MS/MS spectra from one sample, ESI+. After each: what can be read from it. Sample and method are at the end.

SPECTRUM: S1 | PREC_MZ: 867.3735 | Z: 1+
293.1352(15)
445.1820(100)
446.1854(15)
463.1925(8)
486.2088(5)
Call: C44H60NaO16+; most likely C22H30O8 as [2M+Na]+. No structure assigned. Another ion of the same compound would help confirm this. It comes off at 3.9 min.
Assigned peaks: m/z 463.1925 C22H32NaO9+; m/z 445.1820 C22H30NaO8+; m/z 293.1352 C14H22NaO5+

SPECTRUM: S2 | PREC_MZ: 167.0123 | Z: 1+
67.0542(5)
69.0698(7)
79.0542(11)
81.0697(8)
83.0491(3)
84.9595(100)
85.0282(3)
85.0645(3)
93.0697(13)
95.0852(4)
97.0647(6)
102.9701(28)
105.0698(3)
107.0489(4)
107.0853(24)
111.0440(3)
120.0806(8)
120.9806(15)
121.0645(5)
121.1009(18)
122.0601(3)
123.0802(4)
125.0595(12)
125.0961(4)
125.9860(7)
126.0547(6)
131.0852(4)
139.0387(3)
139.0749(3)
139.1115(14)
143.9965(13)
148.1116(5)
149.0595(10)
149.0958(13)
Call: Reads as inorganic or metal-containing ion. A better scan would help confirm this. It comes off at 3.9 min.

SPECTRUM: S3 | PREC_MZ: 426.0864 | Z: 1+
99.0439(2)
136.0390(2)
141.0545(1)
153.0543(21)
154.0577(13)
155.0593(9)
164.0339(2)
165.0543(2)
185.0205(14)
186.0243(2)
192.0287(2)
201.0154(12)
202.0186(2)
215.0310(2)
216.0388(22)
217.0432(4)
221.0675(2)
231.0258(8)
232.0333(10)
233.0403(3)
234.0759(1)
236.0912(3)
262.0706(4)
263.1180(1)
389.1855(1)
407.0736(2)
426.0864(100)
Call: By mass alone: 153.0543 C8H9O3+, 141.0545 C7H9O3+, 99.0439 C5H7O2+. It comes off at 3.9 min.

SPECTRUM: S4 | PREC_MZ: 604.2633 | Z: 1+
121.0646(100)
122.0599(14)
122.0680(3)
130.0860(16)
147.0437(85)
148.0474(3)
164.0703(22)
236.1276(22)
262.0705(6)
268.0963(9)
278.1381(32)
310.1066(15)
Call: By mass alone: 130.0860 C6H12NO2+, 122.0599 C7H8NO+, 121.0646 C8H9O+. It comes off at 3.9 min.

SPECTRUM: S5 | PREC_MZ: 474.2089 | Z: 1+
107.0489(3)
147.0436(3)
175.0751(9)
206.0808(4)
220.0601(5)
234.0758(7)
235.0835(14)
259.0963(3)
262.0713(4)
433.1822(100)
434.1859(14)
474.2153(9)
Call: Formula candidates: C23H33NNaO8+ (score 0.24, explains 79%). It comes off at 4.0 min.

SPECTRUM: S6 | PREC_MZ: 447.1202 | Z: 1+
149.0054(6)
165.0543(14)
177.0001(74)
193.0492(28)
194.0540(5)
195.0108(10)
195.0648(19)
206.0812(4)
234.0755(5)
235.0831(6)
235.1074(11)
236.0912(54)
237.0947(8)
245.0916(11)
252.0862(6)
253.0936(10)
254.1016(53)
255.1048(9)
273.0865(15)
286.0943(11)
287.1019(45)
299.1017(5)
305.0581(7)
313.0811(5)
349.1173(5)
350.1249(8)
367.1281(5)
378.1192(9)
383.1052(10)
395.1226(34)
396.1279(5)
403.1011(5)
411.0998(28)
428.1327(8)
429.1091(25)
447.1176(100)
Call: Probably not a sample metabolite as such: calcium adduct ion, CaC17H28N2O7Cl+. It comes off at 4.0 min.

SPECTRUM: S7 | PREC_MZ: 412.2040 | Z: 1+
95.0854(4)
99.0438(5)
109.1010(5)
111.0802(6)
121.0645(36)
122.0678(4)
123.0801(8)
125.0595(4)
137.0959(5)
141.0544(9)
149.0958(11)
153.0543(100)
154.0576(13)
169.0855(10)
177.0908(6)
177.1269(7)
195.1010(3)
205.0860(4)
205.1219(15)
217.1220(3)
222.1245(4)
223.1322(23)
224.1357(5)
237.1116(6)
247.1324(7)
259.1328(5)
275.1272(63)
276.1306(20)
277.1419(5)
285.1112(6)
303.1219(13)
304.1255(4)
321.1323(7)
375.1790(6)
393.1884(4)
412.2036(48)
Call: By mass alone: 153.0543 C8H9O3+, 149.0958 C10H13O+, 141.0544 C7H9O3+, 123.0801 C8H11O+, 121.0645 C8H9O+, 111.0802 C7H11O+, 109.1010 C8H13+. It comes off at 4.0 min.

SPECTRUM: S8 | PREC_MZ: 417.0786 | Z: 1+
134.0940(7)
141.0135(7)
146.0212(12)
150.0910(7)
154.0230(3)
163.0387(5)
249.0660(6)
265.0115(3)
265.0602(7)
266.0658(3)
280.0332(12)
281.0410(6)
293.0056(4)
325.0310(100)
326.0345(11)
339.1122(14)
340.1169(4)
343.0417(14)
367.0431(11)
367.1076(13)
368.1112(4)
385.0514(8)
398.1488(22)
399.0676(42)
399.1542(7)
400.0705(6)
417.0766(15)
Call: Tentative composition C18H18NaO10+. It comes off at 4.0 min.
Assigned peaks: m/z 417.0766 C18H18NaO10+ precursor; m/z 399.0676 C18H16NaO9+ (loss of H2O); m/z 385.0514 C17H14NaO9+ (loss of CH4O); m/z 343.0417 C15H12NaO8+ (loss of C3H6O2); m/z 325.0310 C15H10NaO7+ (loss of C3H8O3); m/z 281.0410 C14H10NaO5+; m/z 280.0332 C14H9NaO5+•; m/z 163.0387 C9H7O3+

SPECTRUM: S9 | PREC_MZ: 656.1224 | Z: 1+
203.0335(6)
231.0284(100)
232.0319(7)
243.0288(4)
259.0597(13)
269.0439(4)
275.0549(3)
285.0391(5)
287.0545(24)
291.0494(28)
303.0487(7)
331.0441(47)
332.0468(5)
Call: Tentative composition C30H26NO16+. Likely class: Naphthopyrans. It comes off at 4.0 min.
Assigned peaks: m/z 331.0441 C16H11O8+; m/z 303.0487 C15H11O7+; m/z 291.0494 C14H11O7+; m/z 287.0545 C15H11O6+; m/z 285.0391 C15H9O6+; m/z 259.0597 C14H11O5+; m/z 231.0284 C12H7O5+; m/z 203.0335 C11H7O4+

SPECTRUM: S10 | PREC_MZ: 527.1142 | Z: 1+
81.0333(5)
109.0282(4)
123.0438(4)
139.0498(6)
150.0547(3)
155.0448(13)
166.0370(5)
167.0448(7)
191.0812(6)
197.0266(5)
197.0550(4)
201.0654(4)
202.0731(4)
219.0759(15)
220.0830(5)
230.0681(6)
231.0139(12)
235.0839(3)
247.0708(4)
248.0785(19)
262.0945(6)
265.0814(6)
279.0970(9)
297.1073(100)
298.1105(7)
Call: Formula candidates: C22H27N2O9S2+ (score 0.19, explains 96%). By mass alone: 155.0448 C6H7N2O3+, 139.0498 C6H7N2O2+, 81.0333 C5H5O+. It comes off at 4.0 min.

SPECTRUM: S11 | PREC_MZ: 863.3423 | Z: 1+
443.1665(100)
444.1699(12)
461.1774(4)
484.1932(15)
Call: C44H56NaO16+; most likely C22H28O8 as [2M+Na]+. No structure assigned. Another ion of the same compound would help confirm this. It comes off at 4.0 min.
Assigned peaks: m/z 484.1932 C23H32O11+•; m/z 443.1665 C22H28NaO8+

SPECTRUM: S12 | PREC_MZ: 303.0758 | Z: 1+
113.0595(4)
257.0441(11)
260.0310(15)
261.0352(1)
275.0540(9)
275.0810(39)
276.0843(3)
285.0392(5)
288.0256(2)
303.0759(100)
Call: Neutral losses: CO to 275.0810. By mass alone: 113.0595 C6H9O2+. It comes off at 4.0 min.

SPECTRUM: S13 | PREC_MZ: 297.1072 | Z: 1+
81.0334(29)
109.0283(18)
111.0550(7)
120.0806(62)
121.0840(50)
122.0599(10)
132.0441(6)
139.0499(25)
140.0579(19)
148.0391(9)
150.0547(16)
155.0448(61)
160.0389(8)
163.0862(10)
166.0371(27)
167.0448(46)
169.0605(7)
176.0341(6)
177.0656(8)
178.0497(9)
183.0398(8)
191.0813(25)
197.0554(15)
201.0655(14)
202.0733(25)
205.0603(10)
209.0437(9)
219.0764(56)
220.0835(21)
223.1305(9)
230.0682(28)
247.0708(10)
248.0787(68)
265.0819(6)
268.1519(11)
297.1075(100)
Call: Formula candidates: C13H17N2O6+ (score 0.61, explains 90%). If right, neutral C13H16N2O6, [M+H]+. If C13H17N2O6+: fragment formulas: 265.0819 C12H13N2O5+, 247.0708 C12H11N2O4+, 219.0764 C11H11N2O3+, 209.0437 C10H9O5+, 205.0603 C10H9N2O3+, 201.0655 C11H9N2O2+, 197.0554 C8H9N2O4+, 191.0813 C10H11N2O2+, 183.0398 C7H7N2O4+, 178.0497 C9H8NO3+, 177.0656 C9H9N2O2+, 176.0341 C9H6NO3+, 169.0605 C7H9N2O3+, 167.0448 C7H7N2O3+, 163.0862 C9H11N2O+, 160.0389 C9H6NO2+, 155.0448 C6H7N2O3+, 150.0547 C8H8NO2+, 148.0391 C8H6NO2+, 139.0499 C6H7N2O2+, 132.0441 C8H6NO+, 122.0599 C7H8NO+, 120.0806 C8H10N+, 111.0550 C5H7N2O+, 109.0283 C6H5O2+, 81.0334 C5H5O+. It comes off at 4.0 min.

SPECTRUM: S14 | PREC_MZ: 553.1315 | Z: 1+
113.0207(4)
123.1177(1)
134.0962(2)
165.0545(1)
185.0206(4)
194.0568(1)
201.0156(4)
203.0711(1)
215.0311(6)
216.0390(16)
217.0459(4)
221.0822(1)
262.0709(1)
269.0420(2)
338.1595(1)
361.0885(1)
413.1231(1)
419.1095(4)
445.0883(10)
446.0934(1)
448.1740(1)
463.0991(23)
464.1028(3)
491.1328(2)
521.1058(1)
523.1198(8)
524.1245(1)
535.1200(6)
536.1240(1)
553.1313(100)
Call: Tentative composition C26H26NaO12+. It comes off at 4.0 min.
Assigned peaks: m/z 553.1313 C26H26NaO12+ precursor; m/z 535.1200 C26H24NaO11+ (loss of H2O); m/z 523.1198 C25H24NaO11+ (loss of CH2O); m/z 521.1058 C25H22NaO11+ (loss of CH4O); m/z 463.0991 C23H20NaO9+ (loss of C3H6O3); m/z 445.0883 C23H18NaO8+; m/z 419.1095 C22H20NaO7+; m/z 413.1231 C22H21O8+; m/z 361.0885 C16H18NaO8+; m/z 269.0420 C13H10NaO5+; m/z 217.0459 C10H10NaO4+; m/z 216.0390 C10H9NaO4+•; m/z 215.0311 C10H8NaO4+; m/z 201.0156 C9H6NaO4+; m/z 185.0206 C9H6NaO3+; m/z 165.0545 C9H9O3+; m/z 113.0207 C3H6NaO3+

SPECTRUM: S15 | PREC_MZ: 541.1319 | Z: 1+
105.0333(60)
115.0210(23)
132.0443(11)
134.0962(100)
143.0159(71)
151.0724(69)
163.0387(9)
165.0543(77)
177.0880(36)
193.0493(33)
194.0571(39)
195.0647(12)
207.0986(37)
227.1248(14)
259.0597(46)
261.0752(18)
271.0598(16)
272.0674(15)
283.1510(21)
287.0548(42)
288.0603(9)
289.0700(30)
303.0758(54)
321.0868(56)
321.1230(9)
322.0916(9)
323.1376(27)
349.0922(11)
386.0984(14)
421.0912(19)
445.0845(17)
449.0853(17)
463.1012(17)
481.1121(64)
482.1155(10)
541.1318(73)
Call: Neutral losses: C2H4O2 to 481.1121. By mass alone: 134.0962 C9H12N+. It comes off at 4.0 min.

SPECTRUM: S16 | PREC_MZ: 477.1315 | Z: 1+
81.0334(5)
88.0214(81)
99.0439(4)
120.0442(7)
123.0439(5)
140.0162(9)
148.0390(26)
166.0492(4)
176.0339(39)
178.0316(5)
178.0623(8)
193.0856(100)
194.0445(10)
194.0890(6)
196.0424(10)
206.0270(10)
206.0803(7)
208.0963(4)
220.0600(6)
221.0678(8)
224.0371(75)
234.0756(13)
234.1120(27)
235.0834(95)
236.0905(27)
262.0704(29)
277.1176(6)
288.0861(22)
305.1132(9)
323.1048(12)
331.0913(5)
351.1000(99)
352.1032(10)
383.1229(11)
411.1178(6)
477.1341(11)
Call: Probably not a sample metabolite as such: calcium adduct ion, CaC18H30N2O8Cl+. It comes off at 4.0 min.

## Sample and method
Species named by the depositors: Alternaria
Mass spectrometer: Q Exactive
Run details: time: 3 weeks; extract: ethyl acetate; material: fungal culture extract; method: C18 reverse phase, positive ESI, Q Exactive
Project: Chemical and Genetic Fungal Diversity
